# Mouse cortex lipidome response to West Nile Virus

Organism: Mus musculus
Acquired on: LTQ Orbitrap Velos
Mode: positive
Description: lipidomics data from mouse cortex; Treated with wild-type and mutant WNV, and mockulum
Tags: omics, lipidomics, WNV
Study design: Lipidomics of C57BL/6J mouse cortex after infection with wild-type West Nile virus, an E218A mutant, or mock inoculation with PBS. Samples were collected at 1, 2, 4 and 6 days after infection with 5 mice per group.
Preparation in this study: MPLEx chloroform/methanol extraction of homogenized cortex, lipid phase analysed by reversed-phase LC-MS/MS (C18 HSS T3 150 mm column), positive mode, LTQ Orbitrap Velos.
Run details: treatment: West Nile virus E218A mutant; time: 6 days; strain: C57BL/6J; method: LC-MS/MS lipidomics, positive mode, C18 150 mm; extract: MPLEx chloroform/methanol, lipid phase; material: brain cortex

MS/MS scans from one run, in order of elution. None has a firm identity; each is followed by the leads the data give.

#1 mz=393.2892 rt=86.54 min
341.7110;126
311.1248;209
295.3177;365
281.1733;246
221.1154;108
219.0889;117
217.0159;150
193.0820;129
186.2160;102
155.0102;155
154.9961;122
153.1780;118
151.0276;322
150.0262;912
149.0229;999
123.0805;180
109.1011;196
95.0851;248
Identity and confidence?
Low-mass fragments fit 123.0805 C8H11O+, 109.1011 C8H13+, 95.0851 C7H11+.

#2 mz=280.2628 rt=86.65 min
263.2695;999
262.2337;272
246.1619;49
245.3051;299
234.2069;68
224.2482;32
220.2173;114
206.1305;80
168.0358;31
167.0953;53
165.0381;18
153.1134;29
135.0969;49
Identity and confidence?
The ion is C18H34NO+. This scan alone may not settle the call. Some main peaks are unassigned, so the spectrum may be mixed.

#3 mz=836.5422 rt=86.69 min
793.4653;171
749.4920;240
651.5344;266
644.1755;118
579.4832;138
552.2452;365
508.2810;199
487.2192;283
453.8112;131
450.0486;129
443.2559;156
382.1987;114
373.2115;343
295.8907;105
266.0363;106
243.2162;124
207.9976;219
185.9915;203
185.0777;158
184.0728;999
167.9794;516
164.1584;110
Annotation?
Tentative composition C46H79NO10P+.
Peaks:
  651.5344: C43H71O4+ (loss of C3H8NO6P)
  552.2452: C28H41O9P+•
  508.2810: C27H43NO6P+
  373.2115: C19H34O5P+
  184.0728: C5H15NO4P+

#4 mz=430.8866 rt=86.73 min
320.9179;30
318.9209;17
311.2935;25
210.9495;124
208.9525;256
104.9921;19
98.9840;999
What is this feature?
Reads as inorganic or metal-containing ion.

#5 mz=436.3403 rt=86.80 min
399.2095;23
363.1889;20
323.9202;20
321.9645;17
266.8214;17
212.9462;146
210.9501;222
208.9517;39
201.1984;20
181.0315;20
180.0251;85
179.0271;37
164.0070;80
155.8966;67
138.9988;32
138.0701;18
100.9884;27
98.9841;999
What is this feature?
Tentative composition C26H46NO4+. This scan alone may not settle the call. Some main peaks are unassigned, so the spectrum may be mixed.

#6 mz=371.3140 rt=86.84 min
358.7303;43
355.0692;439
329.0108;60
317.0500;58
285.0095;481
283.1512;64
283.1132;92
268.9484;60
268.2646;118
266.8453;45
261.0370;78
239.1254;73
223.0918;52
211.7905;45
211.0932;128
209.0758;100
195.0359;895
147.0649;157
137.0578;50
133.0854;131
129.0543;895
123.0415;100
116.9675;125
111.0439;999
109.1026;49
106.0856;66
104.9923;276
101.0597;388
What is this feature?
Likely formula C22H42O4 ([M+H]+, ion C22H43O4+).

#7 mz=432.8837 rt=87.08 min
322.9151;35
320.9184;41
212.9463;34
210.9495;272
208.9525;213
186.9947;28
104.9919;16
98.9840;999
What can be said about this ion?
Reads as inorganic or metal-containing ion.

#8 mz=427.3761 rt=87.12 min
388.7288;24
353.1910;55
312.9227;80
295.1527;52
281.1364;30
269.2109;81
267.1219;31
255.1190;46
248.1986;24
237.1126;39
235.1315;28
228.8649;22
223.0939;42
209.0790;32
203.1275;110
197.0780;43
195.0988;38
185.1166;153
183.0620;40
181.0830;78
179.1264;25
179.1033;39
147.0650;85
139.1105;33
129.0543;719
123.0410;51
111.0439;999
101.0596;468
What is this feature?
Likely formula C26H50O4 ([M+H]+, ion C26H51O4+). Class: Fatty Acyls.
Peaks:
  269.2109: C16H29O3+ (loss of C10H22O)
  203.1275: C10H19O4+
  185.1166: C10H17O3+
  147.0650: C6H11O4+
  129.0543: C6H9O3+
  111.0439: C6H7O2+
  101.0596: C5H9O2+
Possible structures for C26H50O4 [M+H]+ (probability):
  bis(8-methylnonyl) hexanedioate, CC(C)CCCCCCCOC(=O)CCCCC(=O)OCCCCCCCC(C)C 0.21
  didecyl hexanedioate, CCCCCCCCCCOC(=O)CCCCC(=O)OCCCCCCCCCC 0.08
  bis(5-methyl-2-propan-2-ylhexyl) hexanedioate, CC(C)CCC(COC(=O)CCCCC(=O)OCC(CCC(C)C)C(C)C)C(C)C 0.03
  none of these 0.68

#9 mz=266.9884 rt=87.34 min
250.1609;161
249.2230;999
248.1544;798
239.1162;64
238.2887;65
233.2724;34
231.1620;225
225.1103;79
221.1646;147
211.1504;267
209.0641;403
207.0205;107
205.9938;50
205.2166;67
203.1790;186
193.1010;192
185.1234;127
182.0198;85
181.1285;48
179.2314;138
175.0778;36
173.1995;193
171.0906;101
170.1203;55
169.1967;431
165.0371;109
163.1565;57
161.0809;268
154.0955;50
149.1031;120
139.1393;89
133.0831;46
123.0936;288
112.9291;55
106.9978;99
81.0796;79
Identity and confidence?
Reads as inorganic or metal-containing ion. This scan alone may not settle the call.

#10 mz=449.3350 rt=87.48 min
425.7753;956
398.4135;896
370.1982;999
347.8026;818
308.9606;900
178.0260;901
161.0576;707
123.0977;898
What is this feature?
Tentative composition C26H45N2O4+. This scan alone may not settle the call.

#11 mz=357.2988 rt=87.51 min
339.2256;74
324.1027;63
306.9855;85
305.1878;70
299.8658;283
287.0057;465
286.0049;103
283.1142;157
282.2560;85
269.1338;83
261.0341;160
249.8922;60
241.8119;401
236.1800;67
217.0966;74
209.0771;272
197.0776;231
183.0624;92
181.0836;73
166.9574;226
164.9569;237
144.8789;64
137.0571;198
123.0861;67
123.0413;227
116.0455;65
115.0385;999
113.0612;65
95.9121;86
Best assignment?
Likely formula C21H40O4 ([M+H]+, ion C21H41O4+).

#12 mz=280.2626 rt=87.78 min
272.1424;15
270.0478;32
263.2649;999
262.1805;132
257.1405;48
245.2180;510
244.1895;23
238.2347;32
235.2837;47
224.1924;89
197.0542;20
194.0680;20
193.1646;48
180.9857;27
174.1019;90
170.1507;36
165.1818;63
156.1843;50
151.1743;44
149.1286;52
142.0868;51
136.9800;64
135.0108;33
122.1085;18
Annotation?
The ion is C18H34NO+. This scan alone may not settle the call. Some main peaks are unassigned, so the spectrum may be mixed.

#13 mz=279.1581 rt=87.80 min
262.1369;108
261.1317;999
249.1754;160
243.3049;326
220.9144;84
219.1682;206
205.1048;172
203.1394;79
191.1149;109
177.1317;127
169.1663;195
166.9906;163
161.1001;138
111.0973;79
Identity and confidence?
The ion is C16H23O4+. This scan alone may not settle the call. Some main peaks are unassigned, so the spectrum may be mixed.

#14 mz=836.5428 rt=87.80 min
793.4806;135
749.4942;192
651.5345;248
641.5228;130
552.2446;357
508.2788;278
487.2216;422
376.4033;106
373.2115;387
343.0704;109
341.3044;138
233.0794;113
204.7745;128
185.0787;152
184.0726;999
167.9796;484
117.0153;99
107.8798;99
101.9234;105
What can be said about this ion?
Tentative composition C46H79NO10P+.
Peaks:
  651.5345: C43H71O4+ (loss of C3H8NO6P)
  641.5228: C38H74O5P+ (loss of C8H5NO5)
  552.2446: C28H41O9P+•
  373.2115: C19H34O5P+
  341.3044: C21H41O3+
  233.0794: C13H13O4+
  184.0726: C5H15NO4P+

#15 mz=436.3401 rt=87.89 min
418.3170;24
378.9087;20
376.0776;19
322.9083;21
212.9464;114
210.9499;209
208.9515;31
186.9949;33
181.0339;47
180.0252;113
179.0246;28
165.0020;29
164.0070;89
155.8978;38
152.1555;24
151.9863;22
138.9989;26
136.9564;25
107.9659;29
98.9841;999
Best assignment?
The ion is C26H46NO4+. This scan alone may not settle the call. Some main peaks are unassigned, so the spectrum may be mixed.
